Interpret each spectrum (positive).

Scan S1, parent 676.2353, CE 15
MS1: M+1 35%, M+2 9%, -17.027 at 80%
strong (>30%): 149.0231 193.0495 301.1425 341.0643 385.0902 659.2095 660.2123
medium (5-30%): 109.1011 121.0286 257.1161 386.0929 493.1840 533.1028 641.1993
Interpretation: Mass differences fit H2O + NH3 to 641.1993. Fragments with one fitting formula: 109.1011 C8H13+. Formula: undetermined. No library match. tR 16.8 min.

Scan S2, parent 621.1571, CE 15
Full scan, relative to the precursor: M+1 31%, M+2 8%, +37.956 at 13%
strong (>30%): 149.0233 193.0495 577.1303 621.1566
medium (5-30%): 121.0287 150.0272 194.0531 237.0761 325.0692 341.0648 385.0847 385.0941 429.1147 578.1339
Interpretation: [M+H]+ of C32H28O13; best candidate, uncertain: O=C1OCCOCCOC(=O)c2ccc(cc2)C(=O)OCCOC(=O)c2ccc(cc2)C(=O)OCCOC(=O)c2ccc1cc2. tR 16.8 min.
Candidates for C32H28O13 [M+H]+, with the chance of each: O=C1OCCOCCOC(=O)c2ccc(cc2)C(=O)OCCOC(=O)c2ccc(cc2)C(=O)OCCOC(=O)c2ccc1cc2: 0.57; something else: 0.43
Fragment ions: 237.0761 C12H13O5+; 325.0692 C18H13O6+; 341.0648 C18H13O7+; 621.1566 C32H29O13+ (precursor)

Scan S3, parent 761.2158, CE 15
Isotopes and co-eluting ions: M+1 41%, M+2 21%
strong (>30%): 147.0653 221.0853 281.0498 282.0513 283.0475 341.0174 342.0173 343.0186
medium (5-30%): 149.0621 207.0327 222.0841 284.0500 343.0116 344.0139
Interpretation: Fragments with one fitting formula: 147.0653 C6H11O4+. Formula: undetermined. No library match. tR 16.9 min.

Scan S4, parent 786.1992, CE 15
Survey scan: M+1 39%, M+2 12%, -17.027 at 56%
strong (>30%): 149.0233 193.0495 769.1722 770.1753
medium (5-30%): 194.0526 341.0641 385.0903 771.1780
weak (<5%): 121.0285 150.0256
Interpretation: [M+NH4]+ of C40H32O16; best candidate, uncertain: O=C1OCCOC(=O)c2ccc(cc2)C(=O)OCCOC(=O)c2ccc(cc2)C(=O)OCCOC(=O)c2ccc(cc2)C(=O)OCCOC(=O)c2ccc1cc2. tR 16.9 min.
Candidates for C40H32O16 [M+NH4]+, with the chance of each: O=C1OCCOC(=O)c2ccc(cc2)C(=O)OCCOC(=O)c2ccc(cc2)C(=O)OCCOC(=O)c2ccc(cc2)C(=O)OCCOC(=O)c2ccc1cc2: 0.53; something else: 0.47
Fragment ions: 341.0641 C18H13O7+; 385.0903 C20H17O8+

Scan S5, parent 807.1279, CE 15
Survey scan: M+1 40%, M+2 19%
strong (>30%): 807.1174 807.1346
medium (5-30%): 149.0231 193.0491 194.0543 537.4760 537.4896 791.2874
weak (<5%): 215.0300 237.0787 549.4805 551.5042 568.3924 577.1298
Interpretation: Tentative composition C40H32KO16+. Another ion of the same compound would help confirm this. tR 17.0 min.

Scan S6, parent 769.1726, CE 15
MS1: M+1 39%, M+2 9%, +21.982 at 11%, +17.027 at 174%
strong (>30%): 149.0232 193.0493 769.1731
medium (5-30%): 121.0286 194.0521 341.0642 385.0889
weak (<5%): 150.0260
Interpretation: [M+H]+ of C40H32O16; best candidate, uncertain: O=C1OCCOC(=O)c2ccc(cc2)C(=O)OCCOC(=O)c2ccc(cc2)C(=O)OCCOC(=O)c2ccc(cc2)C(=O)OCCOC(=O)c2ccc1cc2. tR 17.0 min.
Candidates for C40H32O16 [M+H]+, with the chance of each: O=C1OCCOC(=O)c2ccc(cc2)C(=O)OCCOC(=O)c2ccc(cc2)C(=O)OCCOC(=O)c2ccc(cc2)C(=O)OCCOC(=O)c2ccc1cc2: 0.54; something else: 0.46
Fragment ions: 341.0642 C18H13O7+; 769.1731 C40H33O16+ (precursor)

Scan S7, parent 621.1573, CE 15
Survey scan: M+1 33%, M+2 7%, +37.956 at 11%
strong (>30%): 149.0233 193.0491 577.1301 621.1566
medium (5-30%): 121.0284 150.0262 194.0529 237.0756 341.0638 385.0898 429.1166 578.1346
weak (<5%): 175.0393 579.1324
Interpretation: [M+H]+ of C32H28O13; best candidate, uncertain: O=C1OCCOCCOC(=O)c2ccc(cc2)C(=O)OCCOC(=O)c2ccc(cc2)C(=O)OCCOC(=O)c2ccc1cc2. tR 17.1 min.
Candidates for C32H28O13 [M+H]+, with the chance of each: O=C1OCCOCCOC(=O)c2ccc(cc2)C(=O)OCCOC(=O)c2ccc(cc2)C(=O)OCCOC(=O)c2ccc1cc2: 0.57; something else: 0.43
Fragment ions: 237.0756 C12H13O5+; 429.1166 C22H21O9+ (loss of C10H8O4); 621.1566 C32H29O13+ (precursor)

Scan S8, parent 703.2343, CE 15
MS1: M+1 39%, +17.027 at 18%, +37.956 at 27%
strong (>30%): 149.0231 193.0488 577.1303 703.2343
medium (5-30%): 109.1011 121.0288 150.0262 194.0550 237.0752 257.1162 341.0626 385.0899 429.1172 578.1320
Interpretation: Fragments with one fitting formula: 109.1011 C8H13+. Formula: undetermined. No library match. tR 17.1 min.

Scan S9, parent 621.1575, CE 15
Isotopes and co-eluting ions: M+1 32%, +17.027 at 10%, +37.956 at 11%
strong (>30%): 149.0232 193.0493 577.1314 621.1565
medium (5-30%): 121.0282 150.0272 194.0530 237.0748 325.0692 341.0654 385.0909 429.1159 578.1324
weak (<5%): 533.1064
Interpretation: [M+H]+ of C32H28O13; best candidate, uncertain: O=C1OCCOCCOC(=O)c2ccc(cc2)C(=O)OCCOC(=O)c2ccc(cc2)C(=O)OCCOC(=O)c2ccc1cc2. tR 17.4 min.
Candidates for C32H28O13 [M+H]+, with the chance of each: O=C1OCCOCCOC(=O)c2ccc(cc2)C(=O)OCCOC(=O)c2ccc(cc2)C(=O)OCCOC(=O)c2ccc1cc2: 0.57; something else: 0.43
Fragment ions: 237.0748 C12H13O5+; 325.0692 C18H13O6+; 341.0654 C18H13O7+; 385.0909 C20H17O8+; 533.1064 C28H21O11+ (loss of C4H8O2); 577.1314 C30H25O12+ (loss of C2H4O); 621.1565 C32H29O13+ (precursor)

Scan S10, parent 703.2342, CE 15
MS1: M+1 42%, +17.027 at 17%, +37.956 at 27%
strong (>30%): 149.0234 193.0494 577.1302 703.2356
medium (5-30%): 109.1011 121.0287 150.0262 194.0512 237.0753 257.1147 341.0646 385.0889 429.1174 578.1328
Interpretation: Fragments with one fitting formula: 109.1011 C8H13+. Formula: undetermined. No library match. tR 17.4 min.

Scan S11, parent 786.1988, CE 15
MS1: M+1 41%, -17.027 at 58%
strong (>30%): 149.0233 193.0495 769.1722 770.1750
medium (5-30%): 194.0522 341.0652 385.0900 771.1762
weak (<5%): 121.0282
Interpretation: Tentative composition C40H36NO16+. tR 17.5 min.
Fragment ions: 341.0652 C18H13O7+

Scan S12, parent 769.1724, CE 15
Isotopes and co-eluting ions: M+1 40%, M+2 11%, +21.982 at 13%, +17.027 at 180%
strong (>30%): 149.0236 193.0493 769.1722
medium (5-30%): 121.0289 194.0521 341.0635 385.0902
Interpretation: [M+H]+ of C40H32O16; best candidate, uncertain: O=C1OCCOC(=O)c2ccc(cc2)C(=O)OCCOC(=O)c2ccc(cc2)C(=O)OCCOC(=O)c2ccc(cc2)C(=O)OCCOC(=O)c2ccc1cc2. tR 17.6 min.
Candidates for C40H32O16 [M+H]+, with the chance of each: O=C1OCCOC(=O)c2ccc(cc2)C(=O)OCCOC(=O)c2ccc(cc2)C(=O)OCCOC(=O)c2ccc(cc2)C(=O)OCCOC(=O)c2ccc1cc2: 0.54; something else: 0.46
Fragment ions: 385.0902 C20H17O8+; 769.1722 C40H33O16+ (precursor)

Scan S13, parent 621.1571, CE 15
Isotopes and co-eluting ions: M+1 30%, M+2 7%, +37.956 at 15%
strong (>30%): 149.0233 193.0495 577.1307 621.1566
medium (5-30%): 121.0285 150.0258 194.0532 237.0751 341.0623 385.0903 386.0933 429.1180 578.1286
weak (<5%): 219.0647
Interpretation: [M+H]+ of C32H28O13; best candidate, uncertain: O=C1OCCOCCOC(=O)c2ccc(cc2)C(=O)OCCOC(=O)c2ccc(cc2)C(=O)OCCOC(=O)c2ccc1cc2. tR 17.6 min.
Candidates for C32H28O13 [M+H]+, with the chance of each: O=C1OCCOCCOC(=O)c2ccc(cc2)C(=O)OCCOC(=O)c2ccc(cc2)C(=O)OCCOC(=O)c2ccc1cc2: 0.57; something else: 0.43
Fragment ions: 219.0647 C12H11O4+; 237.0751 C12H13O5+; 385.0903 C20H17O8+; 429.1180 C22H21O9+ (loss of C10H8O4); 621.1566 C32H29O13+ (precursor)

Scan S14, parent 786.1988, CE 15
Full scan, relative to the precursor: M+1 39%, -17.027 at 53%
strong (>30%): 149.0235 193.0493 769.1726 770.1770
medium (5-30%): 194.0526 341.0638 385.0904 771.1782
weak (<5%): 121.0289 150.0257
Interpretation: [M+NH4]+ of C40H32O16; best candidate, uncertain: O=C1OCCOC(=O)c2ccc(cc2)C(=O)OCCOC(=O)c2ccc(cc2)C(=O)OCCOC(=O)c2ccc(cc2)C(=O)OCCOC(=O)c2ccc1cc2. tR 17.8 min.
Candidates for C40H32O16 [M+NH4]+, with the chance of each: O=C1OCCOC(=O)c2ccc(cc2)C(=O)OCCOC(=O)c2ccc(cc2)C(=O)OCCOC(=O)c2ccc(cc2)C(=O)OCCOC(=O)c2ccc1cc2: 0.53; something else: 0.47
Fragment ions: 385.0904 C20H17O8+

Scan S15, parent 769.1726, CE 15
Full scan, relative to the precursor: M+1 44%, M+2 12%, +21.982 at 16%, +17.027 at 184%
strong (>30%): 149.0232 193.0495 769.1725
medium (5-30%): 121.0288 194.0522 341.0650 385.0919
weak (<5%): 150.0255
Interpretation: [M+H]+ of C40H32O16; best candidate, uncertain: O=C1OCCOC(=O)c2ccc(cc2)C(=O)OCCOC(=O)c2ccc(cc2)C(=O)OCCOC(=O)c2ccc(cc2)C(=O)OCCOC(=O)c2ccc1cc2. tR 17.9 min.
Candidates for C40H32O16 [M+H]+, with the chance of each: O=C1OCCOC(=O)c2ccc(cc2)C(=O)OCCOC(=O)c2ccc(cc2)C(=O)OCCOC(=O)c2ccc(cc2)C(=O)OCCOC(=O)c2ccc1cc2: 0.54; something else: 0.46
Fragment ions: 341.0650 C18H13O7+; 385.0919 C20H17O8+; 769.1725 C40H33O16+ (precursor)

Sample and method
MS platform: Waters SYNAPT G2-S
